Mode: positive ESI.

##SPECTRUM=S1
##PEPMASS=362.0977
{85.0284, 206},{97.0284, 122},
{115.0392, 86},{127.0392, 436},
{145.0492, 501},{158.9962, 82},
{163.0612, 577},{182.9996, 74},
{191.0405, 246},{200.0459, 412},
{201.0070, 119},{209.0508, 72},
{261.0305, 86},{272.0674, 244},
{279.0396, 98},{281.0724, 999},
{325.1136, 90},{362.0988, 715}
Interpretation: Losses from the precursor: C6H10O5 to 200.0459. Small ions: 115.0392 C5H7O3+, 85.0284 C4H5O2+. Eluted at 0.3 min.

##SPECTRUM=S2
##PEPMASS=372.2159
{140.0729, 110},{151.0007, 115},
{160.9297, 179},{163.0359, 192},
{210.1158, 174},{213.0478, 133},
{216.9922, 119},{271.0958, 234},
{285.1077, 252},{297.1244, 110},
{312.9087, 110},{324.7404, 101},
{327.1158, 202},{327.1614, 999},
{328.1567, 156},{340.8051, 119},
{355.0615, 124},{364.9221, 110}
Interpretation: Best ion formula, uncertain: C22H30NO4+. This scan alone may not settle the call. Much of the strong signal is not assigned to this ion. Eluted at 0.8 min.

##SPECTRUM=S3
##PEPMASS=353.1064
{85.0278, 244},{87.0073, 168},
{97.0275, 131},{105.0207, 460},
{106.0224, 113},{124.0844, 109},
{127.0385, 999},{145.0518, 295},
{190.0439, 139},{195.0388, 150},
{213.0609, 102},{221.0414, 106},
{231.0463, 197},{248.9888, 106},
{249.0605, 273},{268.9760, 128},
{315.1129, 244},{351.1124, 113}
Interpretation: Best ion formula, uncertain: C13H21O11+. Another ion of the same compound would help confirm this. Much of the strong signal is not assigned to this ion. Eluted at 1.3 min.

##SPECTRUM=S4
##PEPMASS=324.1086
{85.0289, 59} = C4H5O2+,{145.0483, 66} = C6H9O4+,
{162.0545, 999} = C9H8NO2+,{163.0559, 151},
{180.0672, 50},{187.0537, 41},
{236.0884, 106},{239.0681, 83},
{242.0071, 45},{249.0629, 69},
{257.0352, 41},{271.1054, 64},
{281.0806, 149},{285.1081, 65},
{293.0670, 41} = C14H13O7+ (loss of CH5N),{297.1123, 52},
{304.1252, 83},{322.1259, 42}
Interpretation: Ion C15H18NO7+, likely [M+H]+ of C15H17NO7; structure open. This scan alone may not settle the call. Estimated probability 0.81. Eluted at 1.4 min.

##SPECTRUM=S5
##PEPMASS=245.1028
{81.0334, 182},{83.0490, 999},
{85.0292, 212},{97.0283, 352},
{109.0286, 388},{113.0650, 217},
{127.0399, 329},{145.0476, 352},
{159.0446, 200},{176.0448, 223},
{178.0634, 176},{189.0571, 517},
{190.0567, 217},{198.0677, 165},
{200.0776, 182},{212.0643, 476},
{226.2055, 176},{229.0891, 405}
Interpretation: Best ion formula, uncertain: C11H17O6+. This scan alone may not settle the call. Eluted at 1.7 min.

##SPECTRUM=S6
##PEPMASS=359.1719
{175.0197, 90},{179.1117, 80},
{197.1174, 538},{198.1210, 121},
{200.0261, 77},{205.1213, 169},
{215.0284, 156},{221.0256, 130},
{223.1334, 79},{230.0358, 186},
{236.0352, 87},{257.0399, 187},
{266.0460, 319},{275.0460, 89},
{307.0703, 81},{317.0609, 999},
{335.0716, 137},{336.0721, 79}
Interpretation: Best ion formula, uncertain: C17H27O8+. This scan alone may not settle the call. Much of the strong signal is not assigned to this ion. Eluted at 1.8 min.

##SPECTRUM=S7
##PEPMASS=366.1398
{83.0482, 66} = C5H7O+,{85.0279, 102} = C4H5O2+,
{97.0273, 56} = C5H5O2+,{105.0102, 92},
{105.0182, 114} = C3H5O4+,{127.0376, 214} = C6H7O3+,
{145.0524, 66},{145.1020, 51} = C11H13+,
{147.0429, 999} = C9H7O2+,{148.0425, 66},
{177.0555, 112} = C10H9O3+,{181.0688, 51} = C6H13O6+,
{248.0792, 61},{274.0275, 80},
{280.0411, 63},{327.0777, 80},
{341.0599, 66},{357.8426, 56}
Interpretation: Ion C14H24NO10+, likely [M+NH4]+ of C14H20O10; structure open. This scan alone may not settle the call. Estimated probability 0.70. Eluted at 2.0 min.

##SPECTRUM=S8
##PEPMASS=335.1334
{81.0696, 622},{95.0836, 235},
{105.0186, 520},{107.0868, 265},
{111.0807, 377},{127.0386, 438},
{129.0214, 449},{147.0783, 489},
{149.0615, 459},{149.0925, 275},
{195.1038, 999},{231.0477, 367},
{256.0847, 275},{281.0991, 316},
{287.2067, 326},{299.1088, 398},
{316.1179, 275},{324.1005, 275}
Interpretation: Best ion formula, uncertain: C14H23O9+. Another ion of the same compound would help confirm this. Much of the strong signal is not assigned to this ion. Eluted at 2.0 min.

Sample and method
Sample origin: Citrus sinensis
Instrument: maXis 4G
Preparation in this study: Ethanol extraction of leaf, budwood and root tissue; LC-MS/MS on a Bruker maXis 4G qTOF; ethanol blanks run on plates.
Health: Survivor
Extract: ethanol
Strain: Hamlin scion
Material: Leaf
Genotype: rootstock Swingle
Setting: orchard grove
Disease rating: 1
Title: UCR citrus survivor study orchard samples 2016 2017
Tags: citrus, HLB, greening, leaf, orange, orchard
